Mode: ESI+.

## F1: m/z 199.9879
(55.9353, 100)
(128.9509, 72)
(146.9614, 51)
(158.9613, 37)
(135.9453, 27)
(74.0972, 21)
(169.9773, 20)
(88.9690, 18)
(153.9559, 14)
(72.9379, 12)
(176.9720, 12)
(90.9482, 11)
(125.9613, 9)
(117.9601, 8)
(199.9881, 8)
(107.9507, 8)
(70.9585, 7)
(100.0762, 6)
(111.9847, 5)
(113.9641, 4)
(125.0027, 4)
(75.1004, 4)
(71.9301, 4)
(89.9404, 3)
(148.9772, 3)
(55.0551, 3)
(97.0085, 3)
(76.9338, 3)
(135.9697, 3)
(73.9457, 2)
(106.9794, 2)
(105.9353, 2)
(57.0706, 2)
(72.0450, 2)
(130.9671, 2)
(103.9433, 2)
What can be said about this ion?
Likely inorganic or metal-containing ion. (p = 0.80). RT = 12.4 min

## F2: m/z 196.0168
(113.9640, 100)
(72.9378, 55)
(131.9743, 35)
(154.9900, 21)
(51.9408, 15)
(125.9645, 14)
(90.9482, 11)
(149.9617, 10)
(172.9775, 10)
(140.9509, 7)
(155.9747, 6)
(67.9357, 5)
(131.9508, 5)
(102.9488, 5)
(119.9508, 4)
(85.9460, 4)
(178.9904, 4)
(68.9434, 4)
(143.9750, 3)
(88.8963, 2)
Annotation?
Likely inorganic or metal-containing ion. (p = 0.80). RT = 12.3 min

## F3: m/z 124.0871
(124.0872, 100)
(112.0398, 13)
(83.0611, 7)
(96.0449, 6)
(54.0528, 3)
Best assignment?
Ion formula C6H10N3+; adduct and structure open. A better scan would help confirm this. RT = 12.3 min

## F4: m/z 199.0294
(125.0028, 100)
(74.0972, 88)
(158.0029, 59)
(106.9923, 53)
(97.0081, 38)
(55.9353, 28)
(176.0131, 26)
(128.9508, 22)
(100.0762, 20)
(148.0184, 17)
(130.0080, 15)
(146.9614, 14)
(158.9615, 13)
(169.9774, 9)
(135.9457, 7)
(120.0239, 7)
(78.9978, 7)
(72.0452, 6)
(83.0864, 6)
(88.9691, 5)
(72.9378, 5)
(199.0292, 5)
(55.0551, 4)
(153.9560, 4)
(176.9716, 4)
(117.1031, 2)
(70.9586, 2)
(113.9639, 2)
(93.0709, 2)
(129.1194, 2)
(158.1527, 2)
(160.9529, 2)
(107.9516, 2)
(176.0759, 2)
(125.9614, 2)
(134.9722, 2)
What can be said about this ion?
Unknown. RT = 12.3 min

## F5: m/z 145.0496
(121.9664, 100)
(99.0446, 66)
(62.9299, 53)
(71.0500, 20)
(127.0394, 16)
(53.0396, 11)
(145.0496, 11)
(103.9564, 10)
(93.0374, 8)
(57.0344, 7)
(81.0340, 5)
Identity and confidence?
Ion formula C6H9O4+; adduct and structure open. Some main peaks are unassigned, so the spectrum may be mixed. RT = 12.3 min

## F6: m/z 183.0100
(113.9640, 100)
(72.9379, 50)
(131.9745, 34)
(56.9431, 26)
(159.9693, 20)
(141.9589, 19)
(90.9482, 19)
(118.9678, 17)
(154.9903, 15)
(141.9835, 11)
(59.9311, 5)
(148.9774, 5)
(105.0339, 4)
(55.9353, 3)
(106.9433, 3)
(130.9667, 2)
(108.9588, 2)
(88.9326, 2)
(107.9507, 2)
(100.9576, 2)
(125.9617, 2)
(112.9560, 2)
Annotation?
Likely inorganic or metal-containing ion. (p = 0.80). RT = 12.4 min

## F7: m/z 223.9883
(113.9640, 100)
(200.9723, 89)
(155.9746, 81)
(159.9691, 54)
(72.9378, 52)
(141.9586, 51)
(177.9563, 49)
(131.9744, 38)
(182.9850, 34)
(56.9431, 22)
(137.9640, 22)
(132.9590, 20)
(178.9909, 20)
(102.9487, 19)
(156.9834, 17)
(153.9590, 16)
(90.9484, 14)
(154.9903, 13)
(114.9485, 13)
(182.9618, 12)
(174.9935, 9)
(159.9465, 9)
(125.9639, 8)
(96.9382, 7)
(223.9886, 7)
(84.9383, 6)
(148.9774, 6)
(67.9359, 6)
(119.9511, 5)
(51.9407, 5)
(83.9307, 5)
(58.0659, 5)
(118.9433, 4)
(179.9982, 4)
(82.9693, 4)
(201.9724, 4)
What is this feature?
Likely inorganic or metal-containing ion. (p = 0.80). RT = 12.3 min

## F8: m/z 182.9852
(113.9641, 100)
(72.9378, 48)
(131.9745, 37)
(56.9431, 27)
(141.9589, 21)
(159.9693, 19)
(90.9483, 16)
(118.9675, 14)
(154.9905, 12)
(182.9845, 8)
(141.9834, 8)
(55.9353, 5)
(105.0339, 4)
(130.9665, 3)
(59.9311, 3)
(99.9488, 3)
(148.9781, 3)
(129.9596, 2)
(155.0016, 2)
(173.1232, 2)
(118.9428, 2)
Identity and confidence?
Likely inorganic or metal-containing ion. (p = 0.80). RT = 12.3 min

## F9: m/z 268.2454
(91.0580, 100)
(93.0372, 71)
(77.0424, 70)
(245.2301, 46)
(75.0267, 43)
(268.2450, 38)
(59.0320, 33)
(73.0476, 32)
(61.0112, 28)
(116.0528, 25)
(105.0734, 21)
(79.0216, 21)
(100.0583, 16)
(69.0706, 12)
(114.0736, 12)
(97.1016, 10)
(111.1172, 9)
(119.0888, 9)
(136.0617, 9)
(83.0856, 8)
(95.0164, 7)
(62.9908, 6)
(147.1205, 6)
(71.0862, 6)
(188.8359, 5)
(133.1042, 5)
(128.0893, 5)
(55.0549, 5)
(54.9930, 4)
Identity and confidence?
Not annotated. RT = 12.3 min

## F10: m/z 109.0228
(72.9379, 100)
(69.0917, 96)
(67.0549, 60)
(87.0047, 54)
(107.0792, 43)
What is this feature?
Likely inorganic or metal-containing ion. A better scan would help confirm this. (p = 0.78). RT = 12.4 min

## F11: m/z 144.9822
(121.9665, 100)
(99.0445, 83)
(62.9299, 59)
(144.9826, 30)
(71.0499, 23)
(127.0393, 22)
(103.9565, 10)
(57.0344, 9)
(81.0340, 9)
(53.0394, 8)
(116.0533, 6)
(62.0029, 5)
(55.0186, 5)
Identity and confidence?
Likely inorganic or metal-containing ion. A better scan would help confirm this. (p = 0.78). RT = 12.3 min

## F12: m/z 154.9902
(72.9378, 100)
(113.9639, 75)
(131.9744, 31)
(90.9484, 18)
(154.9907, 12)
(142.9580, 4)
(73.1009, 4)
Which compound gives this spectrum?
Likely inorganic or metal-containing ion. (p = 0.80). RT = 12.3 min

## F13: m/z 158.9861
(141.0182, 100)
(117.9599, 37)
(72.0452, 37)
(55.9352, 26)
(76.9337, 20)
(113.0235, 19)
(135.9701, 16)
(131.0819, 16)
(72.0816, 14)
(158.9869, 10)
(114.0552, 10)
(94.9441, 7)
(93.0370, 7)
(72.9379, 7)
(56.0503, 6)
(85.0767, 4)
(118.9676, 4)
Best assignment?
No confident match or formula. RT = 12.3 min

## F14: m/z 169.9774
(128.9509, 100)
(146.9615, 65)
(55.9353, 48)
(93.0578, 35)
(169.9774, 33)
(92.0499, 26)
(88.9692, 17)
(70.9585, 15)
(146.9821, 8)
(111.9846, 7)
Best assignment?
Likely inorganic or metal-containing ion. (p = 0.80). RT = 12.3 min

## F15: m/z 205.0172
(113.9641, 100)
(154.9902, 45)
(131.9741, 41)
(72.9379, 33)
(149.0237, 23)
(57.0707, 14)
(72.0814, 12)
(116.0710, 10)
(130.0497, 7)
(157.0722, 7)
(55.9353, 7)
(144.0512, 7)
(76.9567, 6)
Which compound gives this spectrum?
Likely inorganic or metal-containing ion. (p = 0.80). RT = 12.4 min

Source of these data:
Species: Mus musculus domesticus
Instrument: Q Exactive
Sample metadata: material: serum
Project: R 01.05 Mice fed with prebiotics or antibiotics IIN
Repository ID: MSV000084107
